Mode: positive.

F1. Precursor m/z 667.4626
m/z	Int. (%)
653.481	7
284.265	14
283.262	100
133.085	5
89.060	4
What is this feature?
[M+H]+ of C34H66O12; a weak lead is CCCCCCCCCCCCCCCC(=O)OCCOCCOCCOCCOCCOCCOCCOCCOCC(=O)O or something close to it. Eluted at 343 s.
Peak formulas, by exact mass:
89.060: C4H9O2+
133.085: C6H13O3+
283.262: C18H35O2+
Possible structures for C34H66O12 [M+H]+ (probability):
0.52 CCCCCCCCCCCCCCCC(=O)OCCOCCOCCOCCOCCOCCOCCOCCOCC(=O)O
0.03 CCCCCCCCCCCCCCCC(=O)OCCOC(=O)COCCOCCOCCOCCOCCOCCOCCO (in silico)
0.45 none of these

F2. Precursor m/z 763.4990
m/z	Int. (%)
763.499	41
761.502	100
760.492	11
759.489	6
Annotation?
Best ion formula, uncertain: C38H76KO12+. Another ion of the same compound would help confirm this. Much of the strong signal is not assigned to this ion. Eluted at 377 s.

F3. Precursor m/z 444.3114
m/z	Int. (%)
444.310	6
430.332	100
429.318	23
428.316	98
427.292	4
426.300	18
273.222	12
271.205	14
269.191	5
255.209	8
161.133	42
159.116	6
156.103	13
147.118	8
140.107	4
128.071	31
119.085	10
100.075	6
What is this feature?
Best ion formula, uncertain: C27H42NO4+. Eluted at 182 s.

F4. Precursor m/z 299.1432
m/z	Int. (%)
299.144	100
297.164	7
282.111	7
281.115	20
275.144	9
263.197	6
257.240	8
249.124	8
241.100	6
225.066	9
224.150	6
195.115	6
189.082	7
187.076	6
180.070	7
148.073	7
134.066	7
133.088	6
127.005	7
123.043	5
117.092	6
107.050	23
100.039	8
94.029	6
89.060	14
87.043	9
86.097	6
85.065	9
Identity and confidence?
Low-mass fragments fit 117.092 C6H13O2+, 107.050 C7H7O+, 100.039 C4H6NO2+, 94.029 C5H4NO+, 89.060 C4H9O2+, 87.043 C4H7O2+, 86.097 C5H12N+, 85.065 C5H9O+. Often a marker: 89.060 (polyethylene glycol unit), 86.097 (leucine or isoleucine immonium); isomers are possible. Eluted at 156 s.

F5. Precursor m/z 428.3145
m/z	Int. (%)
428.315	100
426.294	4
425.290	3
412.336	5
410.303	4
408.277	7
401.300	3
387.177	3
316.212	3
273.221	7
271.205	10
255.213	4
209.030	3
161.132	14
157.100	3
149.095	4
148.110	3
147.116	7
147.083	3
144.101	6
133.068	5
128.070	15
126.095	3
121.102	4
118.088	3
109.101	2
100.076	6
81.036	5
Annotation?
Best ion formula, uncertain: C27H42NO3+. Eluted at 186 s.
Peak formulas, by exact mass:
100.076: C5H10NO+
109.101: C8H13+
121.102: C9H13+
128.070: C6H10NO2+
144.101: C7H14NO2+
147.116: C11H15+
149.095: C10H13O+
161.132: C12H17+
271.205: C19H27O+
273.221: C19H29O+
410.303: C27H40NO2+
428.315: C27H42NO3+ (precursor)

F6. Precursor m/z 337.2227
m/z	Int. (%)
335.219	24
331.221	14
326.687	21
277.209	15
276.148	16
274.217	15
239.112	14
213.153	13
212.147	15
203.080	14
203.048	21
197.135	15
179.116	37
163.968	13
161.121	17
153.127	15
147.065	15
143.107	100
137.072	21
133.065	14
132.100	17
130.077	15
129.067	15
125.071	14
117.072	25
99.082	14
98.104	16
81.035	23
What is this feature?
Low-mass fragments fit 143.107 C8H15O2+. Eluted at 173 s.

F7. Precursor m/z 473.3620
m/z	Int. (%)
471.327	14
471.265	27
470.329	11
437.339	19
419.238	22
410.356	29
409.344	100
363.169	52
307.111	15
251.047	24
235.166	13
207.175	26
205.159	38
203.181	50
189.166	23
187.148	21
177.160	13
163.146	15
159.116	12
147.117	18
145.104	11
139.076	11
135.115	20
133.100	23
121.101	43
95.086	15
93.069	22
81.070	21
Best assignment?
[M+H]+ of C30H48O4; probably Maslinic acid, CC1(C)CCC2(C(=O)O)CCC3(C)C(=CCC4C5(C)CC(O)C(O)C(C)(C)C5CCC43C)C2C1 or a near isomer. Class: Prenol lipids. Eluted at 284 s.
Peak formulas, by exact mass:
81.070: C6H9+
93.069: C7H9+
95.086: C7H11+
121.101: C9H13+
147.117: C11H15+
159.116: C12H15+
187.148: C14H19+
205.159: C14H21O+
207.175: C14H23O+
409.344: C29H45O+
410.356: C29H46O+•
437.339: C30H45O2+
Possible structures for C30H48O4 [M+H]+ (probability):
0.46 Maslinic acid, CC1(C)CCC2(C(=O)O)CCC3(C)C(=CCC4C5(C)CC(O)C(O)C(C)(C)C5CCC43C)C2C1
0.22 Corosolic acid, CC1CCC2(C(=O)O)CCC3(C)C(=CCC4C5(C)CC(O)C(O)C(C)(C)C5CCC43C)C2C1C
0.08 Hederagenin, CC1(C)CCC2(C(=O)O)CCC3(C)C(=CCC4C5(C)CCC(O)C(C)(CO)C5CCC43C)C2C1
0.04 alphitolic acid, C=C(C)C1CCC2(C(=O)O)CCC3(C)C(CCC4C5(C)CC(O)C(O)C(C)(C)C5CCC43C)C12
0.04 CC1CCC2(C(=O)O)CCC3(C)C(=CCC4C5(C)C(O)C(O)CC(C)(C)C5CCC43C)C2C1C
0.16 none of these

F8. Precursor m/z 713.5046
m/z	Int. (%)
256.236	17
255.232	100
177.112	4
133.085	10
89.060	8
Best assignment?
[M+H]+ of C36H72O13; probably CCCCCCCCCCCCCC(=O)OCCOCCOCCOCCOCCOCCOCCOCCOCCOCCOCCO or a near isomer. Eluted at 297 s.
Peak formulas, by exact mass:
89.060: C4H9O2+
133.085: C6H13O3+
177.112: C8H17O4+
255.232: C16H31O2+
Possible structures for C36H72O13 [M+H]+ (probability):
0.72 CCCCCCCCCCCCCC(=O)OCCOCCOCCOCCOCCOCCOCCOCCOCCOCCOCCO
0.28 none of these

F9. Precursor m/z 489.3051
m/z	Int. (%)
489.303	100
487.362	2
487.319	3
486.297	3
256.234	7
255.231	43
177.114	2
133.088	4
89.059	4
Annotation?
Best ion formula, uncertain: C25H45O9+. This spectrum alone may not be enough to confirm it. Eluted at 291 s.
Peak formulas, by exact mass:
89.059: C4H9O2+
255.231: C16H31O2+
489.303: C25H45O9+ (precursor)

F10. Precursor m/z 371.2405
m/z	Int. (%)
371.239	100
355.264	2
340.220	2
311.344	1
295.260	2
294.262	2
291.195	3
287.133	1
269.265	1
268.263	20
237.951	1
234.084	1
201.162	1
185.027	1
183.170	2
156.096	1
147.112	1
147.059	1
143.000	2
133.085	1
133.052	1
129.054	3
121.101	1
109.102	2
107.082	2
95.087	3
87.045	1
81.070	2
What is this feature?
The ion is C18H36NaO6+. Another ion of the same compound would help confirm this. Eluted at 238 s.

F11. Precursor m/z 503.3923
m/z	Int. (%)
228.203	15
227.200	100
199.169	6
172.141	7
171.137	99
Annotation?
[M+H]+ of C28H54O7; a weak lead is CCCCCCCCCCCC(=O)OCCOCCOCCOCCOC(=O)CCCCCCC or something close to it. Eluted at 421 s.
Peak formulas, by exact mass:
171.137: C10H19O2+
199.169: C12H23O2+
227.200: C14H27O2+
Possible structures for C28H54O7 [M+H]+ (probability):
0.67 CCCCCCCCCCCC(=O)OCCOCCOCCOCCOC(=O)CCCCCCC
0.33 none of these

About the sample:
Species: Homo sapiens
Mass spectrometer: maXis
Preparation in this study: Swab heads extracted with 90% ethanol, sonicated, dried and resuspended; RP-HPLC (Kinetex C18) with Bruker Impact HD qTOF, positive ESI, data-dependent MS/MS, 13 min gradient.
Extract: 90% ethanol
Material: feces (swab extract)
Method: RP C18 LC-MS/MS positive, maXis qTOF
Project: AMG 500 antibiotics 09222016
